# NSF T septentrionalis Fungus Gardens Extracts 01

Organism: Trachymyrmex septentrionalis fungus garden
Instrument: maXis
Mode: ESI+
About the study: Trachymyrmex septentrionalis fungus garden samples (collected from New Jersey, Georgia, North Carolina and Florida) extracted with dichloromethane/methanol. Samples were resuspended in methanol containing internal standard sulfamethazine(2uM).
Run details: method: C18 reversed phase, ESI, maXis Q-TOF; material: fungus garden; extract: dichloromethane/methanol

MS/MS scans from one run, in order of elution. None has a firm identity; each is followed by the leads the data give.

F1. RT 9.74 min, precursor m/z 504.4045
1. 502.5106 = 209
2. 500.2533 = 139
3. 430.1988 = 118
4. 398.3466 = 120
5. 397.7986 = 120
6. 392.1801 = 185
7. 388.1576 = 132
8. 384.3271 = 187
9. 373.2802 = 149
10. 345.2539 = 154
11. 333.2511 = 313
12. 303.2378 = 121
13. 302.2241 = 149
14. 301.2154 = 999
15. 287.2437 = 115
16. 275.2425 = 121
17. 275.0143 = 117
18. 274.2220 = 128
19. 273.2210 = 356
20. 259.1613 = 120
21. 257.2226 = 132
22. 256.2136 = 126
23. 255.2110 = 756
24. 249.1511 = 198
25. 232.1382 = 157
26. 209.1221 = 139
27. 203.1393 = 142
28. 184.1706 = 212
Best ion formula, uncertain: C31H54NO4+.

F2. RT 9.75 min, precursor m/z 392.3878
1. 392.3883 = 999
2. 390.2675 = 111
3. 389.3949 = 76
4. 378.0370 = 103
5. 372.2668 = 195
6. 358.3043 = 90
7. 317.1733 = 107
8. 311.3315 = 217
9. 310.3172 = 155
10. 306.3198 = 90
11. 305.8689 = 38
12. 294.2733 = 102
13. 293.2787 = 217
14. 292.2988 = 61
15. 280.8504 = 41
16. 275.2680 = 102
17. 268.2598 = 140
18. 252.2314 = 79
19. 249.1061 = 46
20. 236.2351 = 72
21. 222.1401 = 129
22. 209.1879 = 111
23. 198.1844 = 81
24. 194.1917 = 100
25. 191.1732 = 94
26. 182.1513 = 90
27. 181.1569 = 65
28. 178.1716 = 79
Best ion formula, uncertain: C26H50NO+. This scan alone may not settle the call.

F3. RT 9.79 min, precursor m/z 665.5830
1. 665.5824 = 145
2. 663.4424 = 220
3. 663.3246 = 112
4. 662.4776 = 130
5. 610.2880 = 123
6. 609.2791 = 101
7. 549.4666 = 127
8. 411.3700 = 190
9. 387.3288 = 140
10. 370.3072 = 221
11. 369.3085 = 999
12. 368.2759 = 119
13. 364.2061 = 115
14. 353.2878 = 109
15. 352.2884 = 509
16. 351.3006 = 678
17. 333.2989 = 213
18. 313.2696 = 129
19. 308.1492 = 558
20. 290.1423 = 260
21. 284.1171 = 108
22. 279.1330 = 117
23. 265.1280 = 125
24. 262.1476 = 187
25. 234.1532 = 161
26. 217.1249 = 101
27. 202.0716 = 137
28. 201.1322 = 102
Best ion formula, uncertain: C40H77N2O5+.

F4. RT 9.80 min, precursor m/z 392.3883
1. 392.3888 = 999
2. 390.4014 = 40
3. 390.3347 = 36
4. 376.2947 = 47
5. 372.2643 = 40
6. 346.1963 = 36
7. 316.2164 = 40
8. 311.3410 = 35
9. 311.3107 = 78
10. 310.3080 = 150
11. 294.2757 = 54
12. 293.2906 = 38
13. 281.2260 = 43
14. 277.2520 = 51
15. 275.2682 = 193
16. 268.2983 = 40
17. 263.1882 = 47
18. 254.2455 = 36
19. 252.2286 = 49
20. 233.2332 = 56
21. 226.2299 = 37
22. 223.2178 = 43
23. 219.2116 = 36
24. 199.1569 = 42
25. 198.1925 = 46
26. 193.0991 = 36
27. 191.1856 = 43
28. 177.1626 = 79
Best ion formula, uncertain: C26H50NO+. This scan alone may not settle the call.

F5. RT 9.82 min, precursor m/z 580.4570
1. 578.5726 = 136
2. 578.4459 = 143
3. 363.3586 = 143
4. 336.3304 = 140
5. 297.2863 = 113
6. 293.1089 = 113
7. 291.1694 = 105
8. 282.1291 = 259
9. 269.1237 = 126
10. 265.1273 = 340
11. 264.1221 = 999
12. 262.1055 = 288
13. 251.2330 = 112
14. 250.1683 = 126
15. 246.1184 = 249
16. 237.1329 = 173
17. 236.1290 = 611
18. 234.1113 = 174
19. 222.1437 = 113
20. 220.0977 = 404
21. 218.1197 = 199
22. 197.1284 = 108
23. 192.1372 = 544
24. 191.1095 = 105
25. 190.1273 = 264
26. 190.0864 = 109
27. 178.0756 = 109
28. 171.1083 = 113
Best ion formula, uncertain: C34H62NO6+. Another ion of the same compound would help confirm this.

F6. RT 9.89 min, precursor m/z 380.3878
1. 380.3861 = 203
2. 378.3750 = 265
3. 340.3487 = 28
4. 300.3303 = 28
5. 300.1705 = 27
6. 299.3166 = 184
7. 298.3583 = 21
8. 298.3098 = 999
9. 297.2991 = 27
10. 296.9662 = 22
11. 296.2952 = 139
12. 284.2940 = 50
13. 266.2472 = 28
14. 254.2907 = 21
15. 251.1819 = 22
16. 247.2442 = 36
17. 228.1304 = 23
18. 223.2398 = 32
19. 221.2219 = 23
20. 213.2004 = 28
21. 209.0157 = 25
Composition C25H50NO+; not identified further. This scan alone may not settle the call. Estimated probability 0.94.
Peak formulas, by exact mass: 284.2940: C18H38NO+ (loss of C7H12); 296.2952: C19H38NO+ (loss of C6H12); 298.3098: C19H40NO+ (loss of C6H10); 380.3861: C25H50NO+ (precursor)

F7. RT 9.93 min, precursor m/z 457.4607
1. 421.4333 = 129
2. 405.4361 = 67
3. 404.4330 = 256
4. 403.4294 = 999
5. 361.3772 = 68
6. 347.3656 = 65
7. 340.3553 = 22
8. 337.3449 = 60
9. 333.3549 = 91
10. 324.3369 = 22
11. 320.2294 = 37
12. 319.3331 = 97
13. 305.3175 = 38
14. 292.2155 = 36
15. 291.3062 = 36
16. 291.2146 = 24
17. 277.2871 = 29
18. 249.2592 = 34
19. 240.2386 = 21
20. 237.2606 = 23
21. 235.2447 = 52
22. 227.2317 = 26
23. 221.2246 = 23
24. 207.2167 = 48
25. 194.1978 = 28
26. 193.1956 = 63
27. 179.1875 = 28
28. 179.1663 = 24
Best ion formula, uncertain: C29H61O3+. Estimated probability 0.56.
Peak formulas, by exact mass: 193.1956: C14H25+; 403.4294: C29H55+ (loss of 3 H2O)

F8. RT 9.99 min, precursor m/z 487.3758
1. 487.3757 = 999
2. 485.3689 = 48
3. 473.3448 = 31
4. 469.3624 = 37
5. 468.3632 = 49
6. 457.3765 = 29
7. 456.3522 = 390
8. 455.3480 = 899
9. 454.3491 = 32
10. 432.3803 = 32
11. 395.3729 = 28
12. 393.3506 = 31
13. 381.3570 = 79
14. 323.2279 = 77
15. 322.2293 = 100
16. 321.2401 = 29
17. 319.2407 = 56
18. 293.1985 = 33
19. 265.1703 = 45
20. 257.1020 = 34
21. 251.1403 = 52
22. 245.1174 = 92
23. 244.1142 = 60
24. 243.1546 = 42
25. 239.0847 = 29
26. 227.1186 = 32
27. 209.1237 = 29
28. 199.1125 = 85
Best ion formula, uncertain: C31H51O4+. This scan alone may not settle the call.

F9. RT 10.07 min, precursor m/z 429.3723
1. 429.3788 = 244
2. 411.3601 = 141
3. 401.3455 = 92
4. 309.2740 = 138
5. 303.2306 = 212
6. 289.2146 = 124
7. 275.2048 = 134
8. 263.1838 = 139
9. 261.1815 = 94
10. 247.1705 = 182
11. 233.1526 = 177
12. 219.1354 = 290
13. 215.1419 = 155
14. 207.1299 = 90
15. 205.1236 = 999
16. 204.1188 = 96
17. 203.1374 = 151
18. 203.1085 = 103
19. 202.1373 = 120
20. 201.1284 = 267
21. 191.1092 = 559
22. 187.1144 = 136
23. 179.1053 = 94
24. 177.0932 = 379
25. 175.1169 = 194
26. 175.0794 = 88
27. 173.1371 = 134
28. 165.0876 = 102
Best ion formula, uncertain: C29H49O2+.

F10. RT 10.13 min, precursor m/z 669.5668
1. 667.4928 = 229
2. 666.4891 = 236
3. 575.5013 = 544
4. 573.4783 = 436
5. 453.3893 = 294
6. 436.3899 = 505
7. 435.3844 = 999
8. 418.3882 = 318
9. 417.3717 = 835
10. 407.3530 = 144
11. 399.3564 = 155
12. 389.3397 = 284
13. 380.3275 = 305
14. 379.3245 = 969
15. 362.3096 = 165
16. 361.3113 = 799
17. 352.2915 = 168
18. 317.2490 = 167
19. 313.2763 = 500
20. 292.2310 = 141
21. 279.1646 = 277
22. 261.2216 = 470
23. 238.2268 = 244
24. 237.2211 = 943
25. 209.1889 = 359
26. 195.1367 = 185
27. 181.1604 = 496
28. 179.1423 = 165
Best ion formula, uncertain: C40H77O7+. This scan alone may not settle the call.

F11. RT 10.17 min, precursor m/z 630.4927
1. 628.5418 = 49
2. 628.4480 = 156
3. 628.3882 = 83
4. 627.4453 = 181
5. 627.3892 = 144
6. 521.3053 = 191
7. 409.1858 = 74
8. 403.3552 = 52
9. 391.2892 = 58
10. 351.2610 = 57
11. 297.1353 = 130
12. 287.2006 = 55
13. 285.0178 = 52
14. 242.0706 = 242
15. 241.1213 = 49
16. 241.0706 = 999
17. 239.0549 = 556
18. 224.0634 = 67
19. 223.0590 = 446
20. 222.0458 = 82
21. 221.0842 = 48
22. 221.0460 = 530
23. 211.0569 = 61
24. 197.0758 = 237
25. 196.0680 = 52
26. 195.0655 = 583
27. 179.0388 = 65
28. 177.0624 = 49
Best ion formula, uncertain: C35H68NO8+. This scan alone may not settle the call. Estimated probability 0.83.
Peak formulas, by exact mass: 195.0655: C10H11O4+; 223.0590: C11H11O5+; 239.0549: C11H11O6+; 241.0706: C11H13O6+; 241.1213: C16H17O2+; 287.2006: C19H27O2+

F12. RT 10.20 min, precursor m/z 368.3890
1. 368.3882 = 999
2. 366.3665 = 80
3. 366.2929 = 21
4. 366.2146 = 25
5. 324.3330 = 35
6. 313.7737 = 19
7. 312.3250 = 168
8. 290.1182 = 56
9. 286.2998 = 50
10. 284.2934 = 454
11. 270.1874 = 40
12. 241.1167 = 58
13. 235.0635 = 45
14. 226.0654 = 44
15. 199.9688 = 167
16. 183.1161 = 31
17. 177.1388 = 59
Best ion formula, uncertain: C24H50NO+. Estimated probability 0.68.
Peak formulas, by exact mass: 284.2934: C18H38NO+ (loss of C6H12); 312.3250: C20H42NO+ (loss of C4H8); 368.3882: C24H50NO+ (precursor)

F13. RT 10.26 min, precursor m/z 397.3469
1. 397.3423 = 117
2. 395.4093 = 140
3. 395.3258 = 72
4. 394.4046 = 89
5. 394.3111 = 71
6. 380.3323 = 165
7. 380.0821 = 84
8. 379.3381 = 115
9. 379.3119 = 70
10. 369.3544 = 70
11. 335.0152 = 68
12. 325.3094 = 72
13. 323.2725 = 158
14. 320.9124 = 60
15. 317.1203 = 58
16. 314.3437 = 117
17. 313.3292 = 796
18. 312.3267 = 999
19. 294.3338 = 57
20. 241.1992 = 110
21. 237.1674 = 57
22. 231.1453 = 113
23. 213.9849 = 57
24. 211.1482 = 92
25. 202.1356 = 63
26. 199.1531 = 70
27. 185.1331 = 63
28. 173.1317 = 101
Best ion formula, uncertain: C28H45O+. This scan alone may not settle the call. Some main peaks are unassigned, so the spectrum may be mixed.

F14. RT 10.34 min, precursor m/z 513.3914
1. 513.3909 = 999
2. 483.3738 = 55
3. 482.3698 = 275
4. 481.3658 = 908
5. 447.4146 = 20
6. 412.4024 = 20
Best ion formula, uncertain: C31H54NaO4+. Estimated probability 0.66.
Peak formulas, by exact mass: 481.3658: C30H50NaO3+ (loss of CH4O); 513.3909: C31H54NaO4+ (precursor)

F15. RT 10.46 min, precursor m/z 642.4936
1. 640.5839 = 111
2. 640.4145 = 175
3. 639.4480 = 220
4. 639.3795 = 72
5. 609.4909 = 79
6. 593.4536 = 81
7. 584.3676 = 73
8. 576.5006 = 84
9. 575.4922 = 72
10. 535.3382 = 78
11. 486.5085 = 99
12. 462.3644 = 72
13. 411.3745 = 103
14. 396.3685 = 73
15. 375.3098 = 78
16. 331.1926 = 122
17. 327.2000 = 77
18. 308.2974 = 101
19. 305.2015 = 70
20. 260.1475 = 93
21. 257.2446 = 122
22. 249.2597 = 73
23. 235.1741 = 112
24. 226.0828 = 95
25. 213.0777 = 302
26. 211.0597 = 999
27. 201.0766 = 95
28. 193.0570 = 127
Best ion formula, uncertain: C36H68NO8+. Another ion of the same compound would help confirm this. Estimated probability 0.63.
Peak formulas, by exact mass: 211.0597: C10H11O5+; 213.0777: C13H11NO2+•; 327.2000: C14H31O8+; 375.3098: C21H43O5+

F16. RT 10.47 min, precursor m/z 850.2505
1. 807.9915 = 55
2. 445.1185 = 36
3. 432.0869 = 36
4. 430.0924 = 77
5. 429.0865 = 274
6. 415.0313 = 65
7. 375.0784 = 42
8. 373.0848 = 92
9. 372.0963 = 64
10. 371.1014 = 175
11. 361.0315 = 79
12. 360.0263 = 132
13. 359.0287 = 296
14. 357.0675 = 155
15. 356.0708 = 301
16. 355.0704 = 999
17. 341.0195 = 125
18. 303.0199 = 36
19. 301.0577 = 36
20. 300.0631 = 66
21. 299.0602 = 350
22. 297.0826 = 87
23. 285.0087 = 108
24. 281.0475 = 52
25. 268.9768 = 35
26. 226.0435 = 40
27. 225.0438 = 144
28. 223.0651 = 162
Likely siloxane background ion. Estimated probability 0.95.

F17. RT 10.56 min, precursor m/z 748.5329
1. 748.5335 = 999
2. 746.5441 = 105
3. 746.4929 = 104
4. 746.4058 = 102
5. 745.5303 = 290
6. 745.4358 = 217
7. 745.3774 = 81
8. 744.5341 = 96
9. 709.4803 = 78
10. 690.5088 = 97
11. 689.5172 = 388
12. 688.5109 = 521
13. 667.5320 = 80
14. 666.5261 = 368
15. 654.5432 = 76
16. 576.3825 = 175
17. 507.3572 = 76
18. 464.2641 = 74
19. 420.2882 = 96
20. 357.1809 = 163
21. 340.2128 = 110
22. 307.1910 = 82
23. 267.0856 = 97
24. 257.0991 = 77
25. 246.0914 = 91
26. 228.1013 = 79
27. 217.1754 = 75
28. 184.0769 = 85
Best ion formula, uncertain: C41H75NNaO9+. Another ion of the same compound would help confirm this. Estimated probability 0.77.
Peak formulas, by exact mass: 228.1013: C14H14NO2+; 246.0914: C17H12NO+; 257.0991: C10H18NaO6+; 267.0856: C13H15O6+; 307.1910: C18H27O4+; 340.2128: C18H30NO5+; 420.2882: C25H40O5+•; 507.3572: C29H49NO6+•; 666.5261: C37H73NNaO7+ (loss of C4H2O2); 688.5109: C39H71NNaO7+ (loss of C2H4O2); 689.5172: C39H72NNaO7+•; 690.5088: C41H70O8+•; 748.5335: C41H75NNaO9+ (precursor)

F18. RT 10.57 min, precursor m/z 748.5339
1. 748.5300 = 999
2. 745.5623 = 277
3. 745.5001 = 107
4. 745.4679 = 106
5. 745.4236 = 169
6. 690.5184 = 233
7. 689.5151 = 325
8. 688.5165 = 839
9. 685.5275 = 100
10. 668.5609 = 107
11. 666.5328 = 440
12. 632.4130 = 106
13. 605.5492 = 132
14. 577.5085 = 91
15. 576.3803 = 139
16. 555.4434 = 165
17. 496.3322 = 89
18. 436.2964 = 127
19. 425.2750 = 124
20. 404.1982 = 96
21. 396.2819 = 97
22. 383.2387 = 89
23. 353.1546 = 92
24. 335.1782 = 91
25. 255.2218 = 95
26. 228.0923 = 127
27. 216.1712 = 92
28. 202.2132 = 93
Best ion formula, uncertain: C41H75NNaO9+. Another ion of the same compound would help confirm this. Estimated probability 0.74.
Peak formulas, by exact mass: 216.1712: C13H23NNa+; 228.0923: C18H12+•; 383.2387: C19H36NaO6+; 396.2819: C30H36+•; 425.2750: C20H41O9+; 577.5085: C36H67NO4+•; 632.4130: C34H59NNaO8+; 666.5328: C39H72NO7+ (loss of C2H3NaO2); 685.5275: C39H73O9+ (loss of C2H2NNa); 688.5165: C41H70NO7+ (loss of H5NaO2); 748.5300: C41H75NNaO9+ (precursor)

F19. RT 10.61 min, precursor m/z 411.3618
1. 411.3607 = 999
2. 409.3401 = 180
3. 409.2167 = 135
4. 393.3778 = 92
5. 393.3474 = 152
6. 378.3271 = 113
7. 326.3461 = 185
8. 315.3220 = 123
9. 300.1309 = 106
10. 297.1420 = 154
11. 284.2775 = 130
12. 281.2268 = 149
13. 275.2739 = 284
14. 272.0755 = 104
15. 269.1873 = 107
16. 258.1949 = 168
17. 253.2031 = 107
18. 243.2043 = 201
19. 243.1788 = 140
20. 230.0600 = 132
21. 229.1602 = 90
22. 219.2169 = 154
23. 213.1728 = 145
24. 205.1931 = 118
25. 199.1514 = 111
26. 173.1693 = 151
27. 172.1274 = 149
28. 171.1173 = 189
Best ion formula, uncertain: C29H47O+. Some main peaks are unassigned, so the spectrum may be mixed.
